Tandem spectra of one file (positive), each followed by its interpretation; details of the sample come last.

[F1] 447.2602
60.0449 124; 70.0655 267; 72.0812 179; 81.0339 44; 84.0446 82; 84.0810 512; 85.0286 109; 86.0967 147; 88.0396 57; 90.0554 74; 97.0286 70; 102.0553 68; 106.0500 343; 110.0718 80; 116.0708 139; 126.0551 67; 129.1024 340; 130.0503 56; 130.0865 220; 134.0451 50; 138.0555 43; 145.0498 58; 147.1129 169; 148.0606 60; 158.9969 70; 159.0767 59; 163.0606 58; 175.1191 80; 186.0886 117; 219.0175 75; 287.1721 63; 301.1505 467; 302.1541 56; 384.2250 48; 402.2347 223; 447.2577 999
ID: Tentative composition C23H35N4O5+. The call may need more than this one scan. (p = 0.62). tR 16 s.
Peak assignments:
  60.0449 C2H6NO+
  70.0655 C4H8N+
  72.0812 C4H10N+
  81.0339 C5H5O+
  84.0446 C4H6NO+
  84.0810 C5H10N+
  85.0286 C4H5O2+
  86.0967 C5H12N+
  88.0396 C3H6NO2+
  90.0554 C3H8NO2+
  97.0286 C5H5O2+
  102.0553 C4H8NO2+
  106.0500 C3H8NO3+
  110.0718 C5H8N3+
  116.0708 C5H10NO2+
  126.0551 C6H8NO2+
  130.0503 C5H8NO3+
  134.0451 C4H8NO4+
  138.0555 C7H8NO2+
  145.0498 C6H9O4+
  147.1129 C6H15N2O2+
  148.0606 C5H10NO4+
  159.0767 C6H11N2O3+
  163.0606 C6H11O5+
  175.1191 C6H15N4O2+
  186.0886 C7H12N3O3+
  287.1721 C12H23N4O4+
  301.1505 C12H21N4O5+
  447.2577 precursor

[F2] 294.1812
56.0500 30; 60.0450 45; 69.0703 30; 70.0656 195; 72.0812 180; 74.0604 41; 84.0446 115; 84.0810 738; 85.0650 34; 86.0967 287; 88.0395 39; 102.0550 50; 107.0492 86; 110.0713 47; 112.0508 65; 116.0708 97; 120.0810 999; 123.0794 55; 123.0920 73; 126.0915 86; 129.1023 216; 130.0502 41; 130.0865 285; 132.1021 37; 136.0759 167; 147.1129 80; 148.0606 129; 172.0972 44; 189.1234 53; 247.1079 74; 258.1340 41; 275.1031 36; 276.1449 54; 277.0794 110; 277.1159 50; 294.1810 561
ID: Tentative composition C15H24N3O3+. Class: Carboxylic acids and derivatives. (p = 0.66). tR 35 s.
Chance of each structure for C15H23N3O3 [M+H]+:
  phenylalanyllysine, NCCCCC(NC(=O)C(N)Cc1ccccc1)C(=O)O: 41%
  none of these: 59%
Peak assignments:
  60.0450 C2H6NO+
  70.0656 C4H8N+
  72.0812 C4H10N+
  74.0604 C3H8NO+
  84.0446 C4H6NO+
  84.0810 C5H10N+
  86.0967 C5H12N+
  102.0550 C4H8NO2+
  107.0492 C7H7O+
  110.0713 C5H8N3+
  112.0508 C4H6N3O+
  116.0708 C5H10NO2+
  123.0920 C7H11N2+
  126.0915 C7H12NO+
  130.0502 C5H8NO3+
  136.0759 C8H10NO+
  147.1129 C6H15N2O2+
  172.0972 C8H14NO3+
  189.1234 C8H17N2O3+
  294.1810 precursor

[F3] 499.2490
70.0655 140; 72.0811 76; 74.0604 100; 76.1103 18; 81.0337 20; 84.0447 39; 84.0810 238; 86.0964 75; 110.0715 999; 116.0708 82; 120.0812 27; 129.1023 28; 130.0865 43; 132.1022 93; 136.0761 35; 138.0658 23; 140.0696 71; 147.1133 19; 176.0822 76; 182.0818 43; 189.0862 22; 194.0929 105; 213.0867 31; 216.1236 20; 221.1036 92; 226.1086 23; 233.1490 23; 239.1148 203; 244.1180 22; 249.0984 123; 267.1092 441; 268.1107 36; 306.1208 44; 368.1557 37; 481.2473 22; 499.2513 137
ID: Likely formula C21H34N6O8 ([M+H]+, ion C21H35N6O8+). Class: Polypeptides. A better scan would help confirm this. (p = 0.85). tR 44 s.
Chance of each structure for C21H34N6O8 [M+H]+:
  CC(C)CC(NC(=O)C(NC(=O)C(CCC(=O)O)NC(=O)C(N)Cc1cnc[nH]1)C(C)O)C(=O)O (in silico): 6%
  CCC(C)C(NC(=O)C(NC(=O)C(CCC(=O)O)NC(=O)C(N)Cc1cnc[nH]1)C(C)O)C(=O)O (in silico): 6%
  none of these: 88%
Peak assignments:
  70.0655 C4H8N+
  72.0811 C4H10N+
  74.0604 C3H8NO+
  84.0810 C5H10N+
  86.0964 C5H12N+
  110.0715 C5H8N3+
  116.0708 C5H10NO2+
  132.1022 C6H14NO2+
  176.0822 C9H10N3O+
  182.0818 C9H12NO3+
  194.0929 C9H12N3O2+
  239.1148 C10H15N4O3+
  499.2513 precursor

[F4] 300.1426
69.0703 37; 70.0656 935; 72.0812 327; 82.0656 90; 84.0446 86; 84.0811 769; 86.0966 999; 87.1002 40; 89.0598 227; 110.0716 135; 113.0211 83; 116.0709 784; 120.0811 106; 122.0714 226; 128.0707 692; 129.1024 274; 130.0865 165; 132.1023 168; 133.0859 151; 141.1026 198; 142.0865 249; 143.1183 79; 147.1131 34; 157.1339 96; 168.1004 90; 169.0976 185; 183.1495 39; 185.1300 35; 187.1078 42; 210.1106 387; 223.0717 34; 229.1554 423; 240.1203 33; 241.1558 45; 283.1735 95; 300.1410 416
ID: Likely formula C12H23NO6 ([M+Na]+, ion C12H23NNaO6+). This ion alone may not settle the call. (p = 0.74). tR 76 s.
Peak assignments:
  70.0656 C4H8N+
  72.0812 C4H10N+
  82.0656 C5H8N+
  84.0446 C4H6NO+
  84.0811 C5H10N+
  86.0966 C5H12N+
  89.0598 C4H9O2+
  113.0211 C3H6NaO3+
  116.0709 C5H10NO2+
  128.0707 C6H10NO2+
  132.1023 C6H14NO2+
  133.0859 C6H13O3+
  142.0865 C7H12NO2+
  168.1004 C7H15NNaO2+
  210.1106 C9H17NNaO3+ (loss of C3H6O3)
  300.1410 precursor

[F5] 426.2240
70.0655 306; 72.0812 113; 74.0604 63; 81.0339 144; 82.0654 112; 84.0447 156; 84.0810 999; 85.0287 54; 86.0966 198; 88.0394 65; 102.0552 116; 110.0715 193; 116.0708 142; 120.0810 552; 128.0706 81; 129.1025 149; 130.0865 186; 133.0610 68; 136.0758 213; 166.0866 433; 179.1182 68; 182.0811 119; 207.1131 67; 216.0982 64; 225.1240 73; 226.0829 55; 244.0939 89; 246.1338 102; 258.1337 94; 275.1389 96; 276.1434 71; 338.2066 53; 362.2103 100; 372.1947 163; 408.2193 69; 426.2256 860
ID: Formula candidates: C20H32N3O7+ 0.68. The first would be C20H31N3O7 as [M+H]+. If C20H32N3O7+: fragments: 372.1947 C20H26N3O4+, 362.2103 C19H28N3O4+, 338.2066 C17H28N3O4+, 276.1434 C12H22NO6+, 275.1389 C15H19N2O3+, 258.1337 C12H20NO5+, 246.1338 C11H20NO5+, 244.0939 C9H14N3O5+, 226.0829 C9H12N3O4+, 225.1240 C11H17N2O3+, 216.0982 C8H14N3O4+, 207.1131 C11H15N2O2+, 182.0811 C9H12NO3+, 179.1182 C10H15N2O+, 166.0866 C9H12NO2+, 136.0758 C8H10NO+, 133.0610 C4H9N2O3+, 128.0706 C6H10NO2+, 116.0708 C5H10NO2+, 110.0715 C5H8N3+, 102.0552 C4H8NO2+, 88.0394 C3H6NO2+, 86.0966 C5H12N+, 85.0287 C4H5O2+, 84.0810 C5H10N+, 84.0447 C4H6NO+, 82.0654 C5H8N+, 81.0339 C5H5O+, 74.0604 C3H8NO+, 72.0812 C4H10N+, 70.0655 C4H8N+. Precursor loses 3 H2O to 372.1947. tR 32 s.

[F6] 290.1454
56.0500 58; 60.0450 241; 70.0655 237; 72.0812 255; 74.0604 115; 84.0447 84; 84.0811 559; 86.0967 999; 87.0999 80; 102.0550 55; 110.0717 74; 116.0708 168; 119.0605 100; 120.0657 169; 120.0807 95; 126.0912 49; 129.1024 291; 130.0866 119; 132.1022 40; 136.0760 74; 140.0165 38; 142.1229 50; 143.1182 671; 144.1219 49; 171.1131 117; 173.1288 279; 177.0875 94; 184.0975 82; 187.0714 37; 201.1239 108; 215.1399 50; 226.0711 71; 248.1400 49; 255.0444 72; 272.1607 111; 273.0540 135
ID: Formula candidates: C10H20N5O5+ 0.14. Small ions: 119.0605 C7H7N2+, 86.0967 C5H12N+, 84.0811 C5H10N+, 84.0447 C4H6NO+, 74.0604 C3H8NO+, 72.0812 C4H10N+, 70.0655 C4H8N+, 60.0450 C2H6NO+, 56.0500 C3H6N+. Commonly read as 86.0967 (leucine or isoleucine immonium), 84.0811 (lysine or pipecolate immonium), 70.0655 (proline immonium), though other structures fit. tR 40 s.

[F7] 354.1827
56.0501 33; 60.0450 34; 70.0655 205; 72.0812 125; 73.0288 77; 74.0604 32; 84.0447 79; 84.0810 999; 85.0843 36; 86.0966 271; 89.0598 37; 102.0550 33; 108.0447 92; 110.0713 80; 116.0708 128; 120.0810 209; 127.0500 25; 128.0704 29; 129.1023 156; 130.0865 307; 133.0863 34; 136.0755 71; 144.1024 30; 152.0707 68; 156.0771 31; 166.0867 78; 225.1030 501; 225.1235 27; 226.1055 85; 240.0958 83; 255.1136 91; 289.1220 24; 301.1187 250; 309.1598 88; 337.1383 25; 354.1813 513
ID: Formula candidates: C20H24N3O3+ 0.10. Small ions: 116.0708 C5H10NO2+, 86.0966 C5H12N+, 84.0810 C5H10N+, 84.0447 C4H6NO+, 73.0288 C3H5O2+, 72.0812 C4H10N+, 70.0655 C4H8N+. Commonly read as 86.0966 (leucine or isoleucine immonium), 84.0810 (lysine or pipecolate immonium), 70.0655 (proline immonium), though other structures fit. tR 66 s.

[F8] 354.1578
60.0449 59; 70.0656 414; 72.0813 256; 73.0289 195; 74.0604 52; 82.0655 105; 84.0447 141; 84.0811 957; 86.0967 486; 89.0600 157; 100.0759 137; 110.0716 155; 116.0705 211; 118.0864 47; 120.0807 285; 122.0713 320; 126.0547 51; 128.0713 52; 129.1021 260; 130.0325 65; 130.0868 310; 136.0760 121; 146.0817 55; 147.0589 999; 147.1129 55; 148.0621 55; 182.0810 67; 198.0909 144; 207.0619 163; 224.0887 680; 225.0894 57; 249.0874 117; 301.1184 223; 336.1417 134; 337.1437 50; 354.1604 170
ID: Small ions: 147.1129 C6H15N2O2+, 146.0817 C6H12NO3+, 128.0713 C6H10NO2+, 116.0705 C5H10NO2+, 89.0600 C4H9O2+, 86.0967 C5H12N+, 84.0811 C5H10N+, 84.0447 C4H6NO+, 82.0655 C5H8N+, 74.0604 C3H8NO+, 73.0289 C3H5O2+, 72.0813 C4H10N+, 70.0656 C4H8N+, 60.0449 C2H6NO+. Commonly read as 89.0600 (polyethylene glycol unit), 86.0967 (leucine or isoleucine immonium), 84.0811 (lysine or pipecolate immonium), though other structures fit. tR 47 s.

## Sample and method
Species: Mus musculus
Mass spectrometer: Q Exactive
Sample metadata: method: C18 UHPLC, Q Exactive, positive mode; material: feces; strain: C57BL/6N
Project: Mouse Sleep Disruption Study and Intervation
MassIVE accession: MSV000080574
